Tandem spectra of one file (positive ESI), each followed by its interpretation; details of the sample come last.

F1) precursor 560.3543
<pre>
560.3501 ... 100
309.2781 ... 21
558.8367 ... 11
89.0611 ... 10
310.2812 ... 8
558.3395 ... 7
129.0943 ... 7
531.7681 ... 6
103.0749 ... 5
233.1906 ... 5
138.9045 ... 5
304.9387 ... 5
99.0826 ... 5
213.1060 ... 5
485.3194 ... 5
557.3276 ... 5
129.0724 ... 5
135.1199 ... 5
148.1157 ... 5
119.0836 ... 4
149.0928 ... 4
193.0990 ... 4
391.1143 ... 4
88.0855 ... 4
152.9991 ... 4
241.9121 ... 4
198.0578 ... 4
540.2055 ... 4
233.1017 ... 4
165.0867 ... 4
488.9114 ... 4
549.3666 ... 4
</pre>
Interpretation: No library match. No formula scored well. Small ions: 149.0928 C5H13N2O3+, 89.0611 C4H9O2+. RT 10.6 min.

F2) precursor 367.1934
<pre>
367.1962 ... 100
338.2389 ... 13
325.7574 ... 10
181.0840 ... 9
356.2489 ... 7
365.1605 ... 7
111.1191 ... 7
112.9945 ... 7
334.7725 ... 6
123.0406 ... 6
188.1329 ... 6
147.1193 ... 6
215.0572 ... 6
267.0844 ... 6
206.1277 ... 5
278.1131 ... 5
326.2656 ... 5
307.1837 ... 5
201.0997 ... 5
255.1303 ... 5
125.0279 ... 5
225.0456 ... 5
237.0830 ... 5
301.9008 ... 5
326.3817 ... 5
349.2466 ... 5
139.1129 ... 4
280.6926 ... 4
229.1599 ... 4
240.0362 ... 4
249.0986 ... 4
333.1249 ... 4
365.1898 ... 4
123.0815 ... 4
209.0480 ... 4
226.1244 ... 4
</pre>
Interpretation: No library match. No formula scored well. Small ions: 139.1129 C9H15O+, 123.0815 C8H11O+. RT 10.2 min.

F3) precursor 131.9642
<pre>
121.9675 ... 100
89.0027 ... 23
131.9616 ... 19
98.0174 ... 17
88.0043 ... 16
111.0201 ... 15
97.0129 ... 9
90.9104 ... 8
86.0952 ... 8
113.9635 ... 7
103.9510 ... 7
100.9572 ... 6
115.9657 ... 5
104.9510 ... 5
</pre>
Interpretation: Likely inorganic or metal-containing ion. This scan alone may not settle the call. RT 10.2 min.

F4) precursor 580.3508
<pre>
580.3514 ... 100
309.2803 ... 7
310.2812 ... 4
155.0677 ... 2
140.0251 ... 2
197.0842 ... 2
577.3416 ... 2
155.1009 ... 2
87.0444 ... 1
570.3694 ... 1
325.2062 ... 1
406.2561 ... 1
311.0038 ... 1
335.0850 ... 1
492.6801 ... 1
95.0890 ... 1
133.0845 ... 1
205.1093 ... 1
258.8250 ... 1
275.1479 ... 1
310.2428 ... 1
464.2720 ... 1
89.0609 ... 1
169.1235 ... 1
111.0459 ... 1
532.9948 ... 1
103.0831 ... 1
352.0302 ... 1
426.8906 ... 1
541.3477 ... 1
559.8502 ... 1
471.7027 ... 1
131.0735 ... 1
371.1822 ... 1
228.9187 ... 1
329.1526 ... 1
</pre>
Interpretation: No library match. No formula scored well. Small ions: 169.1235 C10H17O2+, 89.0609 C4H9O2+, 87.0444 C4H7O2+. RT 10.6 min.

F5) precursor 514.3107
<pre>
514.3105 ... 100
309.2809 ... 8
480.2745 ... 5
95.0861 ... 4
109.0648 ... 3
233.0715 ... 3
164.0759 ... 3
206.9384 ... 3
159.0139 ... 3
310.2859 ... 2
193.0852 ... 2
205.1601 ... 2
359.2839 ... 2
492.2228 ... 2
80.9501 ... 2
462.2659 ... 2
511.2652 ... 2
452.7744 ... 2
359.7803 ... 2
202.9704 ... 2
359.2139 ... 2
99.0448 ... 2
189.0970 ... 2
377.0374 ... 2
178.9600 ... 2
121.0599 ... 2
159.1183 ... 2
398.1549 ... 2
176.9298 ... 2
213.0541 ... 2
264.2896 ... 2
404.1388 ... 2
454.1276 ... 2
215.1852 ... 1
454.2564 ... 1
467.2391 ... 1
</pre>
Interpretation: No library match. No formula scored well. Small ions: 159.1183 C12H15+, 99.0448 C5H7O2+, 95.0861 C7H11+. RT 10.6 min.

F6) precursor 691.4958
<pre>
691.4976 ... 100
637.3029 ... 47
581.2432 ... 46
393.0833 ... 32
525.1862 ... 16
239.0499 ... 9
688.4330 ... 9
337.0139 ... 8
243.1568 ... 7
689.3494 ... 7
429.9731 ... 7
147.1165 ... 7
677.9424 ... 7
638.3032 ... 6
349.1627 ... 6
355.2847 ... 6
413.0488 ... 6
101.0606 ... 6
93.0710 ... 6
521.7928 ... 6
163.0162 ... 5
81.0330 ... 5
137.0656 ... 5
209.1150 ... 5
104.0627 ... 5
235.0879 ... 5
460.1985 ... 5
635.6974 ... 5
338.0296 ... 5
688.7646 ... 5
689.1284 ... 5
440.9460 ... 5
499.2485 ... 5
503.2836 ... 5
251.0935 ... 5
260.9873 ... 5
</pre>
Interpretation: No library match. No formula scored well. Small ions: 101.0606 C5H9O2+, 93.0710 C7H9+. RT 10.8 min.

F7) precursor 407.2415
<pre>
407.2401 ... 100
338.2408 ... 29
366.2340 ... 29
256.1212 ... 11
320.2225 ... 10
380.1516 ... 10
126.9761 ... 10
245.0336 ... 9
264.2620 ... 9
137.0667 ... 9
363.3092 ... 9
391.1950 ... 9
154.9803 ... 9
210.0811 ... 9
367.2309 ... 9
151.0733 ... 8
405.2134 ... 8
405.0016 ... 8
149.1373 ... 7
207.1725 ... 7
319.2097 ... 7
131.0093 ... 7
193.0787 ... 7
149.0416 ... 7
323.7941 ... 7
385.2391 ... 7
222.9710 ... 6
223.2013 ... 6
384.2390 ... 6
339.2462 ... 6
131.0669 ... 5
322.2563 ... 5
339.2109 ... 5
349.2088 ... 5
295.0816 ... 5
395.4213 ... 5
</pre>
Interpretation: Tentative composition C21H36NaO6+. Another ion of the same compound would help confirm this. RT 10.3 min.

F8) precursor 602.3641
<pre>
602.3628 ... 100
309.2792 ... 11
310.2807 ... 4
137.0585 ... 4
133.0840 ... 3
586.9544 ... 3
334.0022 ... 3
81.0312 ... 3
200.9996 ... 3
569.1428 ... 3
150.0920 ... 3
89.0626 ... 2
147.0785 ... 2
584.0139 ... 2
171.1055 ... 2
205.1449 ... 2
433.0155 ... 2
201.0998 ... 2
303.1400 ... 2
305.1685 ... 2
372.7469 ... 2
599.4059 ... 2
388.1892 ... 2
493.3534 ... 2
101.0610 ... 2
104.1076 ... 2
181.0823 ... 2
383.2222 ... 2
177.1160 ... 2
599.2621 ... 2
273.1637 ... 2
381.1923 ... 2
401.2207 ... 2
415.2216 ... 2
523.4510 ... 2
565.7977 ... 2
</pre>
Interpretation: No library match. No formula scored well. Small ions: 104.1076 C5H14NO+, 101.0610 C5H9O2+. RT 10.5 min.

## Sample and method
Organism or sample type: Mus musculus
Acquired on: maXis 4G
Extract: methanol
Setting: germ-free
Dose: undiluted
Material: peripheral blood plasma
Study: GF vs SPF murine portal peripheral blood
Tags: blood, mouse, bile acids, portal, peripheral, SPF
Accession: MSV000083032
